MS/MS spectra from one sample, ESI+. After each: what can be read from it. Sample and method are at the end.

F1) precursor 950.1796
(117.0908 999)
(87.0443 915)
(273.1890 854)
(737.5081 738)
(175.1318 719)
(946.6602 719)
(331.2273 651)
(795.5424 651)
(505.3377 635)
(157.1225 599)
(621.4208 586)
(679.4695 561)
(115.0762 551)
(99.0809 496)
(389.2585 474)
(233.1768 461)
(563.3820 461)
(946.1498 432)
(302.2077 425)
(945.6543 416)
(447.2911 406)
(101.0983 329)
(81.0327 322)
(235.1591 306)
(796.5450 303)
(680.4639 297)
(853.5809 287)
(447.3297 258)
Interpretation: Fragments with one fitting formula: 157.1225 C9H17O2+, 115.0762 C6H11O2+, 99.0809 C6H11O+, 87.0443 C4H7O2+. Elutes at 587 s.

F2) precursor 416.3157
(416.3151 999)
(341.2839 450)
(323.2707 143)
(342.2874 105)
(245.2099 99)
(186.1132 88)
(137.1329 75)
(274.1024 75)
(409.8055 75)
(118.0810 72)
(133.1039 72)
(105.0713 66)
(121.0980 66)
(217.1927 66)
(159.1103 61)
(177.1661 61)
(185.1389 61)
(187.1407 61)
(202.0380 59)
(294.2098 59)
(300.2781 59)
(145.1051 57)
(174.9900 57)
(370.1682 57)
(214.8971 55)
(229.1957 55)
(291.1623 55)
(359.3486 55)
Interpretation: Composition C26H42NO3+; not identified further. Elutes at 588 s.

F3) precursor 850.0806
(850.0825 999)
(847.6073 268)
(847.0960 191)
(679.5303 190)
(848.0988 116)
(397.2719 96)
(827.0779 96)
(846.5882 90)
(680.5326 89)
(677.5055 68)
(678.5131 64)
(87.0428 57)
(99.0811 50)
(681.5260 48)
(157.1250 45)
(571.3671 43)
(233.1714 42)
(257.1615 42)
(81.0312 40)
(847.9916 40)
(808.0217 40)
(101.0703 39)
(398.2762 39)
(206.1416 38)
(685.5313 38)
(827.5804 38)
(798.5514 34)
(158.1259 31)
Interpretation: Fragments with one fitting formula: 101.0703 C4H9N2O+, 99.0811 C6H11O+. Elutes at 588 s.

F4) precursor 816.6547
(654.6031 999) C40H80NO5+
(636.5942 746) C40H78NO4+
(655.6046 569) C44H79O3+
(815.0411 536)
(814.5406 465)
(262.2535 338) C18H32N+
(651.4912 325)
(298.2736 235) C18H36NO2+
(280.2675 233)
(637.6010 215)
(813.5833 183)
(618.5833 121) C40H76NO3+
(814.6076 120)
(814.6760 116)
(652.4944 113)
(263.2560 108)
(656.6028 106)
(638.6005 95)
(812.5671 91)
(812.6496 83)
(653.5235 77)
(814.0925 77)
(175.1306 70)
(125.0949 69)
(657.6048 64) C40H81O6+
(151.1146 61)
(356.3488 61)
(649.4860 59) C35H69O10+
Interpretation: Tentatively the lipid HexCer 40:1;O4 (C46H89NO10, [M+H]+). Elutes at 592 s.

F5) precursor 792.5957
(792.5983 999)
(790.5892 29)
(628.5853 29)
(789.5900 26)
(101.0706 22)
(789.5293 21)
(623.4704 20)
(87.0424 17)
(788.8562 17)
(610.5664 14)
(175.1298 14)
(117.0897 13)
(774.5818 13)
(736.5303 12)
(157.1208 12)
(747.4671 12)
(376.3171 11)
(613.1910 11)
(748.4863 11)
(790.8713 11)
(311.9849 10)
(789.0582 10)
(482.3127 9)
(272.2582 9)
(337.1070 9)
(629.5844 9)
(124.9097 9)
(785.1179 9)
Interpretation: Composition C44H83NNaO9+; not identified further. This ion alone may not settle the call. Elutes at 579 s.

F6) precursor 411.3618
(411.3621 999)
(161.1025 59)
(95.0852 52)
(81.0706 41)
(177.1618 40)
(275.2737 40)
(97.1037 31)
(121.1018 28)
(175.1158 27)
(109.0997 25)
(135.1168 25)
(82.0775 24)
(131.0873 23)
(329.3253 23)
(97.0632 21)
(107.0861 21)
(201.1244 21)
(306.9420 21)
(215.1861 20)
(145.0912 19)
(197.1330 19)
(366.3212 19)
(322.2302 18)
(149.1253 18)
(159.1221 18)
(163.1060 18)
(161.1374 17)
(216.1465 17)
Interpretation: Tentative composition C29H47O+. A better scan would help confirm this. Elutes at 578 s.

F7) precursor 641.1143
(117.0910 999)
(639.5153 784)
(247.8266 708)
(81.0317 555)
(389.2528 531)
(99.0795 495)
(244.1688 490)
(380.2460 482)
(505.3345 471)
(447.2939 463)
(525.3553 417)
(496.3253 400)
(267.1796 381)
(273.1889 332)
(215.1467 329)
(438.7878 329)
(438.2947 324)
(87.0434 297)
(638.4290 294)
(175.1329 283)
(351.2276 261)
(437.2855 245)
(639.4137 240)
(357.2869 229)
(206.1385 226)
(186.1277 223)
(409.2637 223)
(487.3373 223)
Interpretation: Tentative composition C30H25O16+. A better scan would help confirm this. Some main peaks are unassigned, so the spectrum may be mixed. Elutes at 587 s.

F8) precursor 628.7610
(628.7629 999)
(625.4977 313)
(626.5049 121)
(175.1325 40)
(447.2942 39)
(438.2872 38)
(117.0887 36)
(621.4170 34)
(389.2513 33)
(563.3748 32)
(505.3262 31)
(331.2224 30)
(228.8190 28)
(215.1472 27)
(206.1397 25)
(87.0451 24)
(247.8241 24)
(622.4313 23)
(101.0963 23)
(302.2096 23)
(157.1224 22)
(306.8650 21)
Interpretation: Likely inorganic or metal-containing ion. A better scan would help confirm this. Elutes at 571 s.

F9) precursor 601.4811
(601.4790 999) C38H65O5+ (precursor)
(261.1477 659) C16H21O3+
(598.4489 86)
(262.1558 76) C16H22O3+•
(599.4680 58)
(163.1191 48)
(337.0971 37)
(195.1015 36) C11H15O3+
(145.1043 33)
(175.1486 33) C13H19+
(226.0403 31)
(598.3904 31)
(248.1369 30)
(519.3788 29)
(373.2735 28) C24H37O3+
(261.1121 27) C15H17O4+
(365.1364 26)
(396.3835 26)
(253.8656 25)
(539.9612 25)
(99.0818 23)
(281.2894 23)
(300.9786 23)
(200.1228 22)
(258.1368 22)
(168.9773 21)
(307.9911 21)
(324.2885 21)
Interpretation: Tentative composition C38H65O5+. A better scan would help confirm this. Elutes at 592 s.

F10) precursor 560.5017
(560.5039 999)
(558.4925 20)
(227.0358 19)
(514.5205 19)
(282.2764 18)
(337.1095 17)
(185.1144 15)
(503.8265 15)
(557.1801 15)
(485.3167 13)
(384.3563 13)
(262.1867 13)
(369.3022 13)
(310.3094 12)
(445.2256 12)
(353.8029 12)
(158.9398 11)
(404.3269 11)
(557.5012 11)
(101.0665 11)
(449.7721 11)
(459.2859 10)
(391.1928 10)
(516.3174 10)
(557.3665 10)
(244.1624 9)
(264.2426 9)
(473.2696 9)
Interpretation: Tentative composition C36H66NO3+. A better scan would help confirm this. Elutes at 594 s.

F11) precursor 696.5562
(414.3002 999) C26H40NO3+
(415.3034 407)
(696.5544 152) C44H74NO5+ (precursor)
(339.2684 122) C24H35O+
(161.1358 75)
(414.2503 66)
(201.1649 56) C15H21+
(321.2578 52) C24H33+
(416.3047 47)
(334.2359 47) C20H32NO3+
(175.1454 45)
(693.4791 44)
(158.0812 44) C7H12NO3+
(340.2697 41)
(159.1175 39)
(131.0864 33)
(145.1025 30)
(149.1332 30)
(163.1114 29)
(76.0358 29)
(694.5558 29)
(238.1461 27)
(176.1511 27)
(187.1476 26)
(189.1622 24)
(215.1794 24)
(101.0699 24)
(694.4461 22)
Interpretation: Tentative composition C44H74NO5+. Elutes at 579 s.

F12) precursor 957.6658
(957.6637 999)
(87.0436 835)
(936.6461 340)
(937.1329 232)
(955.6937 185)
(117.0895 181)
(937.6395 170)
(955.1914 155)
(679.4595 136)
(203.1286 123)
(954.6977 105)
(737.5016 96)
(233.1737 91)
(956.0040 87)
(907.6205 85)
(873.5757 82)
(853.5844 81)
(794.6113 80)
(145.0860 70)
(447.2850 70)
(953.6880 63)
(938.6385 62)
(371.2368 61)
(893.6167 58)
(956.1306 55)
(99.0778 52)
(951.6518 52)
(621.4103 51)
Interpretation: Fragments with one fitting formula: 145.0860 C7H13O3+, 87.0436 C4H7O2+. Elutes at 593 s.

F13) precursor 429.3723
(429.3720 999) C29H49O2+ (precursor)
(165.0901 449) C10H13O2+
(427.3049 164)
(163.1118 74) C11H15O+
(164.0817 51)
(205.1215 49) C13H17O2+
(177.0919 49) C11H13O2+
(166.0945 47)
(149.0966 24) C10H13O+
(219.1396 24)
(233.1537 23) C15H21O2+
(137.0956 23) C9H13O+
(289.2155 21) C19H29O2+
(317.2426 20)
(201.1278 19) C14H17O+
(261.1846 19) C17H25O2+
(151.0754 18)
(175.1117 18)
(83.0820 17)
(177.1231 16)
(191.1066 16)
(135.0826 16)
(387.3230 15)
(187.1110 14)
(192.1111 14)
(345.2788 14)
(206.1270 13)
(173.1325 12)
Interpretation: Composition C29H49O2+; not identified further. A better scan would help confirm this. Elutes at 580 s.

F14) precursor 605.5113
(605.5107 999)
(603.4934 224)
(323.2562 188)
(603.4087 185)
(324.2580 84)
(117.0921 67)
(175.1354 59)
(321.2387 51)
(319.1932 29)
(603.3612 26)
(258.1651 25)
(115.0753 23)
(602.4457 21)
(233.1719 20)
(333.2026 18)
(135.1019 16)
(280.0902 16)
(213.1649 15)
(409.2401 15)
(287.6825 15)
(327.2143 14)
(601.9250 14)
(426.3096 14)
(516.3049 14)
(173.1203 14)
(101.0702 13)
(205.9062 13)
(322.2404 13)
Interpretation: Composition C36H70NaO5+; not identified further. This ion alone may not settle the call. Elutes at 572 s.

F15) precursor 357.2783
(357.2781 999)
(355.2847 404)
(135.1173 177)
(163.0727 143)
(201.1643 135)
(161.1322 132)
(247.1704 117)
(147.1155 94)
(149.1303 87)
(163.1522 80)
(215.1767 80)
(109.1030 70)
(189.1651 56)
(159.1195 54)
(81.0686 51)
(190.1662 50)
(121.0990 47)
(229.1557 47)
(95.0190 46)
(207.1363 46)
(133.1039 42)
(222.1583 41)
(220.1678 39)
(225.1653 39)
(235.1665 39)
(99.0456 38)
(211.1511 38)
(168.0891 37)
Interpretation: Composition C24H37O2+; not identified further. Elutes at 582 s.

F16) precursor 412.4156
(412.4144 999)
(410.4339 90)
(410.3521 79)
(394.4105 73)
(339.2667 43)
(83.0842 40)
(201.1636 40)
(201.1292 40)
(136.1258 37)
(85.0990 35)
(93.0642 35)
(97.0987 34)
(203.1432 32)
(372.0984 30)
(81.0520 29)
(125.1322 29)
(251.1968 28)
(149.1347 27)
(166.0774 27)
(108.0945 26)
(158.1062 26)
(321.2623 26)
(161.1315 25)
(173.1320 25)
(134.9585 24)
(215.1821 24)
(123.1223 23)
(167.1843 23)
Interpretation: Tentative composition C26H54NO2+. A better scan would help confirm this. Elutes at 572 s.

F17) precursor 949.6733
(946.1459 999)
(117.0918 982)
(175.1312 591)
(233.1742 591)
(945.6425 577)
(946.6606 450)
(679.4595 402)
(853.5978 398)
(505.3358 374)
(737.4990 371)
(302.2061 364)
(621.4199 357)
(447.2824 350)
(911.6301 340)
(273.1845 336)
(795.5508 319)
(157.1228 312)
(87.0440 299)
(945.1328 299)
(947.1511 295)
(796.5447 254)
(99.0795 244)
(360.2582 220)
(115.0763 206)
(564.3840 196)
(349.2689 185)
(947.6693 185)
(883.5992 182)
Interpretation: Fragments with one fitting formula: 157.1228 C9H17O2+, 117.0918 C6H13O2+, 115.0763 C6H11O2+, 87.0440 C4H7O2+. Elutes at 585 s.

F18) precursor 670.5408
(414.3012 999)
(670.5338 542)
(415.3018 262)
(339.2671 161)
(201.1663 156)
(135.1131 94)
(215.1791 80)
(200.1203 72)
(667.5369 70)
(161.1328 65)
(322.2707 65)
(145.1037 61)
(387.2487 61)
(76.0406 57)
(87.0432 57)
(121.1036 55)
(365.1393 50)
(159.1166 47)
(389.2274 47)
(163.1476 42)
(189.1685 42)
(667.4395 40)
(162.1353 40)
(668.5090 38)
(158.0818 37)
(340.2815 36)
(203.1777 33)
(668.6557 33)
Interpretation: Fragments with one fitting formula: 161.1328 C12H17+, 87.0432 C4H7O2+. Elutes at 578 s.

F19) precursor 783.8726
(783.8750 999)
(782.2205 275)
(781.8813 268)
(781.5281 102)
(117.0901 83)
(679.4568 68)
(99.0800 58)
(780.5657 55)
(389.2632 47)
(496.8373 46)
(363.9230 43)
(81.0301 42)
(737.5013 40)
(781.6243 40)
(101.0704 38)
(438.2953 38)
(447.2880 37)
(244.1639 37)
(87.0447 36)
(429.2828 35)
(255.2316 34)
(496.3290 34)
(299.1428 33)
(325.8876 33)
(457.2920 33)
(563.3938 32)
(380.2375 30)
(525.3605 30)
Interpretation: Fragments with one fitting formula: 101.0704 C4H9N2O+, 87.0447 C4H7O2+. Elutes at 587 s.

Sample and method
Sample origin: Homo sapiens
Instrument: maXis
Sample: material: feces
Title: Danone fermentation study
MassIVE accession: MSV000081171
